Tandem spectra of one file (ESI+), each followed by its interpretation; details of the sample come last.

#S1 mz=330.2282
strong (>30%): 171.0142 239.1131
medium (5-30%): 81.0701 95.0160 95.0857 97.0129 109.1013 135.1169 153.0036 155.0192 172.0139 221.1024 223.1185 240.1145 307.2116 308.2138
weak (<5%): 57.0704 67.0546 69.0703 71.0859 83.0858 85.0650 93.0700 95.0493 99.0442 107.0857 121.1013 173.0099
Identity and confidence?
Ion formula probably C17H32NO5+. Some main peaks are unassigned, so the spectrum may be mixed. Eluted at 298 s.

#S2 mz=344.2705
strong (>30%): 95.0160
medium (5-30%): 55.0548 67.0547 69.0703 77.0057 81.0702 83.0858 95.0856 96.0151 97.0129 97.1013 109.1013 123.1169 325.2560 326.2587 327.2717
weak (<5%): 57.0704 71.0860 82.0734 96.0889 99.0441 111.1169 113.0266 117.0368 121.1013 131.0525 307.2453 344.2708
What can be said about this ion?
Losses from the precursor: H2O to 326.2587. Low-mass fragments fit 123.1169 C9H15+, 109.1013 C8H13+, 97.1013 C7H13+, 95.0856 C7H11+, 83.0858 C6H11+, 81.0702 C6H9+, 69.0703 C5H9+, 67.0547 C5H7+, 55.0548 C4H7+. Eluted at 299 s.

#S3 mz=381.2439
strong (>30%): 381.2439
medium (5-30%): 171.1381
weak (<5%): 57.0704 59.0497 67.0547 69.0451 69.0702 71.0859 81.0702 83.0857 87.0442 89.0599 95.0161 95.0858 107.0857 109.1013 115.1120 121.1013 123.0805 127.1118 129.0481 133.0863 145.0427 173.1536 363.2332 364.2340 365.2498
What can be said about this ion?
Ion formula probably C25H33O3+. Estimated probability 0.51. Eluted at 300 s.
Annotated peaks: m/z 57.0704 C4H9+ | m/z 59.0497 C3H7O+ | m/z 67.0547 C5H7+ | m/z 69.0702 C5H9+ | m/z 71.0859 C5H11+ | m/z 81.0702 C6H9+ | m/z 83.0857 C6H11+ | m/z 87.0442 C4H7O2+ | m/z 95.0858 C7H11+ | m/z 107.0857 C8H11+ | m/z 109.1013 C8H13+ | m/z 115.1120 C7H15O+ | m/z 121.1013 C9H13+ | m/z 123.0805 C8H11O+ | m/z 127.1118 C8H15O+ | m/z 171.1381 C10H19O2+ | m/z 173.1536 C10H21O2+ | m/z 363.2332 C25H31O2+ loss of H2O | m/z 381.2439 precursor

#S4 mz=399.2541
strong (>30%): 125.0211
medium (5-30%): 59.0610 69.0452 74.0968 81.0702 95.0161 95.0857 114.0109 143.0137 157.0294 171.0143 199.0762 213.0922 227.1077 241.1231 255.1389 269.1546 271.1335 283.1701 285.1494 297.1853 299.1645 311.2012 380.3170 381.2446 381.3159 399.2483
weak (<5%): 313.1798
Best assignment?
Ion formula probably C25H35O4+. Some main peaks are unassigned, so the spectrum may be mixed. Eluted at 300 s.

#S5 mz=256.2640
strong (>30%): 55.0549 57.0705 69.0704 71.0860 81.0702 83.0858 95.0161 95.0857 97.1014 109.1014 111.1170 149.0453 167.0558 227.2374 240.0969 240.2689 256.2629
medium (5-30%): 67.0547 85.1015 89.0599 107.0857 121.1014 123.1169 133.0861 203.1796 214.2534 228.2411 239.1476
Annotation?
Likely formula C16H33NO ([M+H]+, ion C16H34NO+). Estimated probability 0.93. Eluted at 301 s.
Annotated peaks: m/z 55.0549 C4H7+ | m/z 57.0705 C4H9+ | m/z 67.0547 C5H7+ | m/z 69.0704 C5H9+ | m/z 71.0860 C5H11+ | m/z 81.0702 C6H9+ | m/z 83.0858 C6H11+ | m/z 85.1015 C6H13+ | m/z 95.0857 C7H11+ | m/z 97.1014 C7H13+ | m/z 107.0857 C8H11+ | m/z 109.1014 C8H13+ | m/z 111.1170 C8H15+ | m/z 121.1014 C9H13+ | m/z 123.1169 C9H15+ | m/z 214.2534 C14H32N+ loss of C2H2O | m/z 227.2374 C15H31O+ loss of CH3N | m/z 256.2629 precursor

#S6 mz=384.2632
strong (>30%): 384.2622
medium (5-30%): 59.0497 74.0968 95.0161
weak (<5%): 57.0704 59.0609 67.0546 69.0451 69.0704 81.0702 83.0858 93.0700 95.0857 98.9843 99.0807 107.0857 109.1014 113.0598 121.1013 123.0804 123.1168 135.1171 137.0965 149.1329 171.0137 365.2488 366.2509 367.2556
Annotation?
Low-mass fragments fit 149.1329 C11H17+, 137.0965 C9H13O+, 135.1171 C10H15+, 123.1168 C9H15+, 121.1013 C9H13+, 109.1014 C8H13+, 107.0857 C8H11+, 99.0807 C6H11O+, 95.0857 C7H11+, 93.0700 C7H9+, 83.0858 C6H11+, 81.0702 C6H9+, 74.0968 C4H12N+, 69.0704 C5H9+, 69.0451 C3H5N2+, 67.0546 C5H7+, 59.0609 C2H7N2+, 59.0497 C3H7O+, 57.0704 C4H9+. Eluted at 301 s.

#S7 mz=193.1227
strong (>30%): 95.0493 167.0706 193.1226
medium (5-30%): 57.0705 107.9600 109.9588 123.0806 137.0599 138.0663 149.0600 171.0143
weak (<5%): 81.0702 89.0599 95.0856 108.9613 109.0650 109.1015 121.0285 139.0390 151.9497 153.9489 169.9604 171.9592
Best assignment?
Likely formula C12H16O2 ([M+H]+, ion C12H17O2+). Eluted at 303 s.

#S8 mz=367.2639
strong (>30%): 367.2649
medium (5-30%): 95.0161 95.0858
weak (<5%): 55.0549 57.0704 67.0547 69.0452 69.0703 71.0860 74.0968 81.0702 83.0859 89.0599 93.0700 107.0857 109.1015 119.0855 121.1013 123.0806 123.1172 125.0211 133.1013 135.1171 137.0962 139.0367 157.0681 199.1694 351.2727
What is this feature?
Low-mass fragments fit 135.1171 C10H15+, 133.1013 C10H13+, 123.1172 C9H15+, 121.1013 C9H13+, 119.0855 C9H11+, 109.1015 C8H13+, 107.0857 C8H11+, 95.0858 C7H11+, 93.0700 C7H9+, 89.0599 C4H9O2+, 83.0859 C6H11+, 81.0702 C6H9+, 74.0968 C4H12N+, 71.0860 C5H11+, 69.0703 C5H9+, 69.0452 C3H5N2+, 67.0547 C5H7+, 57.0704 C4H9+, 55.0549 C4H7+. Commonly read as 89.0599 (polyethylene glycol unit), though other structures fit. Eluted at 303 s.

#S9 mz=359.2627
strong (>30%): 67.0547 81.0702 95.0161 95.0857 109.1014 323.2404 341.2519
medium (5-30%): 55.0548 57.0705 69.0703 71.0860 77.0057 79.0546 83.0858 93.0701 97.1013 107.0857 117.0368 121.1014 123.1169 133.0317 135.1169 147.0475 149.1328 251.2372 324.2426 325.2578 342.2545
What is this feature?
Losses from the precursor: H2O to 341.2519, 2 H2O to 323.2404. Low-mass fragments fit 149.1328 C11H17+, 135.1169 C10H15+, 123.1169 C9H15+, 121.1014 C9H13+, 109.1014 C8H13+, 107.0857 C8H11+, 97.1013 C7H13+, 95.0857 C7H11+, 93.0701 C7H9+, 83.0858 C6H11+, 81.0702 C6H9+, 79.0546 C6H7+, 71.0860 C5H11+, 69.0703 C5H9+, 67.0547 C5H7+, 57.0705 C4H9+, 55.0548 C4H7+. Formula candidates: C20H39O3S+ (score 0.40, explains 92%). Eluted at 304 s.

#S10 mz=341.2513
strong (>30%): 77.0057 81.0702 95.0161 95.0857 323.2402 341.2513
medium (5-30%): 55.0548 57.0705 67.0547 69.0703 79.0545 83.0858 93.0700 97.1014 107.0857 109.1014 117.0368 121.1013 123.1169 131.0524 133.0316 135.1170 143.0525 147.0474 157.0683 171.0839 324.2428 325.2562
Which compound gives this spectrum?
Losses from the precursor: H2O to 323.2402. Formula candidates: C20H37O2S+ (score 0.73, explains 97%). If C20H37O2S+: assigned ions: 323.2402 C20H35OS+, 171.0839 C9H15OS+, 157.0683 C8H13OS+, 147.0474 C6H11O2S+, 143.0525 C7H11OS+, 135.1170 C10H15+, 133.0316 C5H9O2S+, 131.0524 C6H11OS+, 123.1169 C9H15+, 121.1013 C9H13+, 117.0368 C5H9OS+, 109.1014 C8H13+, 107.0857 C8H11+, 97.1014 C7H13+, 95.0857 C7H11+, 95.0161 C2H7O2S+, 93.0700 C7H9+, 83.0858 C6H11+, 81.0702 C6H9+, 79.0545 C6H7+, 77.0057 C2H5OS+, 69.0703 C5H9+, 67.0547 C5H7+, 57.0705 C4H9+, 55.0548 C4H7+. Eluted at 304 s.

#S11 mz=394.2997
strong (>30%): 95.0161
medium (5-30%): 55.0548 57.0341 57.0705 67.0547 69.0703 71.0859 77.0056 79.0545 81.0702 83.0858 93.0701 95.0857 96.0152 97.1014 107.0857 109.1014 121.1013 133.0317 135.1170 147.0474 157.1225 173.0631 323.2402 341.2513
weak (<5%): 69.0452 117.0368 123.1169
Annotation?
Low-mass fragments fit 135.1170 C10H15+, 121.1013 C9H13+, 109.1014 C8H13+, 107.0857 C8H11+, 97.1014 C7H13+, 95.0857 C7H11+, 93.0701 C7H9+, 83.0858 C6H11+, 81.0702 C6H9+, 79.0545 C6H7+, 71.0859 C5H11+, 69.0703 C5H9+, 67.0547 C5H7+, 57.0705 C4H9+, 57.0341 C3H5O+, 55.0548 C4H7+. Formula candidates: C20H44NO4S+ (score 0.15, explains 100%). Eluted at 304 s.

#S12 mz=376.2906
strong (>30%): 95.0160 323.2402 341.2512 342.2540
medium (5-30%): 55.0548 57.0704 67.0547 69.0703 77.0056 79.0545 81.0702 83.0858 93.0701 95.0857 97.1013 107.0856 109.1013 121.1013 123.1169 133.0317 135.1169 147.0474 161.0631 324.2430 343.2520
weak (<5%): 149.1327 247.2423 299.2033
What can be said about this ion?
Low-mass fragments fit 135.1169 C10H15+, 123.1169 C9H15+, 121.1013 C9H13+, 109.1013 C8H13+, 107.0856 C8H11+, 97.1013 C7H13+, 95.0857 C7H11+, 93.0701 C7H9+, 83.0858 C6H11+, 81.0702 C6H9+, 79.0545 C6H7+, 69.0703 C5H9+, 67.0547 C5H7+, 57.0704 C4H9+, 55.0548 C4H7+. Eluted at 306 s.

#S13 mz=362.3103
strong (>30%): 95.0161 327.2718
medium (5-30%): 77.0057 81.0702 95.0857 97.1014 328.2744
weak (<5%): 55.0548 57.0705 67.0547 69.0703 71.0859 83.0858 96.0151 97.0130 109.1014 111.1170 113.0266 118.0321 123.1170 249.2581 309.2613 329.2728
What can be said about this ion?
Losses from the precursor: H2O + NH3 to 327.2718. Low-mass fragments fit 97.1014 C7H13+, 95.0857 C7H11+, 81.0702 C6H9+. Eluted at 307 s.

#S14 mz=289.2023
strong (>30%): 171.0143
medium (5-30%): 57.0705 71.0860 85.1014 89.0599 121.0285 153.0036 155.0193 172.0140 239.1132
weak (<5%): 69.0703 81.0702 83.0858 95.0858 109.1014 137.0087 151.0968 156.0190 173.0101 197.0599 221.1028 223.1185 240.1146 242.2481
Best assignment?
Low-mass fragments fit 89.0599 C4H9O2+, 85.1014 C6H13+, 71.0860 C5H11+, 57.0705 C4H9+. Eluted at 307 s.

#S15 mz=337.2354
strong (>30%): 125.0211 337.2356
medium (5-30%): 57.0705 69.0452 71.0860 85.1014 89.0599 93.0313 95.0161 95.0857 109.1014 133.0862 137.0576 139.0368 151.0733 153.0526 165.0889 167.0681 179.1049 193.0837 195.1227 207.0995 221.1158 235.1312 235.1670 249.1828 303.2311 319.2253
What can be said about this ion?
Ion formula probably C18H34NaO4+. Estimated probability 0.65. Eluted at 308 s.
Annotated peaks: m/z 57.0705 C4H9+ | m/z 71.0860 C5H11+ | m/z 85.1014 C6H13+ | m/z 93.0313 C4H6NaO+ | m/z 95.0857 C7H11+ | m/z 109.1014 C8H13+ | m/z 125.0211 C4H6NaO3+ | m/z 137.0576 C6H10NaO2+ | m/z 139.0368 C5H8NaO3+ | m/z 151.0733 C7H12NaO2+ | m/z 153.0526 C6H10NaO3+ | m/z 165.0889 C8H14NaO2+ | m/z 167.0681 C7H12NaO3+ | m/z 179.1049 C9H16NaO2+ | m/z 193.0837 C9H14NaO3+ | m/z 207.0995 C10H16NaO3+ | m/z 221.1158 C11H18NaO3+ | m/z 235.1312 C12H20NaO3+ | m/z 235.1670 C13H24NaO2+ | m/z 249.1828 C14H26NaO2+ loss of C4H8O2 | m/z 319.2253 C18H32NaO3+ loss of H2O | m/z 337.2356 precursor

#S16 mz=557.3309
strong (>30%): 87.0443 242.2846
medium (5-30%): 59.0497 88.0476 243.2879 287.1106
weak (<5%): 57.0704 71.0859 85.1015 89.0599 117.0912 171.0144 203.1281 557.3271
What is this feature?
Low-mass fragments fit 87.0443 C4H7O2+, 59.0497 C3H7O+. Eluted at 308 s.

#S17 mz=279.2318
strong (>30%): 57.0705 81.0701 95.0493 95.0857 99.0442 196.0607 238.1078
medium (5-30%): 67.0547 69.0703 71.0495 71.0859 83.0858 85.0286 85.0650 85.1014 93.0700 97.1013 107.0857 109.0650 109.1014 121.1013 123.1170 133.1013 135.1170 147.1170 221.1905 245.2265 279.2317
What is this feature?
The ion is C18H31O2+. Estimated probability 0.99. Eluted at 309 s.
Annotated peaks: m/z 57.0705 C4H9+ | m/z 67.0547 C5H7+ | m/z 69.0703 C5H9+ | m/z 71.0495 C4H7O+ | m/z 71.0859 C5H11+ | m/z 81.0701 C6H9+ | m/z 83.0858 C6H11+ | m/z 85.0286 C4H5O2+ | m/z 85.0650 C5H9O+ | m/z 85.1014 C6H13+ | m/z 93.0700 C7H9+ | m/z 95.0493 C6H7O+ | m/z 95.0857 C7H11+ | m/z 97.1013 C7H13+ | m/z 99.0442 C5H7O2+ | m/z 107.0857 C8H11+ | m/z 109.0650 C7H9O+ | m/z 109.1014 C8H13+ | m/z 121.1013 C9H13+ | m/z 123.1170 C9H15+ | m/z 133.1013 C10H13+ | m/z 135.1170 C10H15+ | m/z 147.1170 C11H15+ | m/z 221.1905 C15H25O+ loss of C3H6O | m/z 279.2317 precursor

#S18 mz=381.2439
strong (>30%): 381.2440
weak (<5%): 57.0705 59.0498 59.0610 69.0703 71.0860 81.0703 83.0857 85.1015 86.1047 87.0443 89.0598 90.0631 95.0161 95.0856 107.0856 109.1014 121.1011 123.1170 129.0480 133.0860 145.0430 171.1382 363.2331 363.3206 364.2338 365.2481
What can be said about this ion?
Ion formula probably C25H33O3+. Estimated probability 0.51. Eluted at 310 s.
Annotated peaks: m/z 57.0705 C4H9+ | m/z 59.0498 C3H7O+ | m/z 69.0703 C5H9+ | m/z 71.0860 C5H11+ | m/z 81.0703 C6H9+ | m/z 83.0857 C6H11+ | m/z 85.1015 C6H13+ | m/z 87.0443 C4H7O2+ | m/z 95.0856 C7H11+ | m/z 107.0856 C8H11+ | m/z 109.1014 C8H13+ | m/z 121.1011 C9H13+ | m/z 123.1170 C9H15+ | m/z 171.1382 C10H19O2+ | m/z 363.2331 C25H31O2+ loss of H2O | m/z 381.2440 precursor

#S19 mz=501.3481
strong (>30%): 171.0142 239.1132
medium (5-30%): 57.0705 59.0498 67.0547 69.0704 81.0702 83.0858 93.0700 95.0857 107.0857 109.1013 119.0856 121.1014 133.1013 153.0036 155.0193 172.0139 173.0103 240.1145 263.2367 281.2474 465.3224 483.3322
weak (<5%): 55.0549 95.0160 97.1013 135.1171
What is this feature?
Low-mass fragments fit 133.1013 C10H13+, 121.1014 C9H13+, 119.0856 C9H11+, 109.1013 C8H13+, 107.0857 C8H11+, 95.0857 C7H11+, 93.0700 C7H9+, 83.0858 C6H11+, 81.0702 C6H9+, 69.0704 C5H9+, 67.0547 C5H7+, 59.0498 C3H7O+, 57.0705 C4H9+. Eluted at 313 s.

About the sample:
MS platform: Q Exactive
Preparation in this study: Thermo Vanquish UHPLC coupled to Q Exactive, data-dependent acquisition, positive ionisation mode.
Method: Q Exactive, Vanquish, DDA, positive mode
Study: cyclic peptide 94NPD2 - positive mode
Tags: gnps
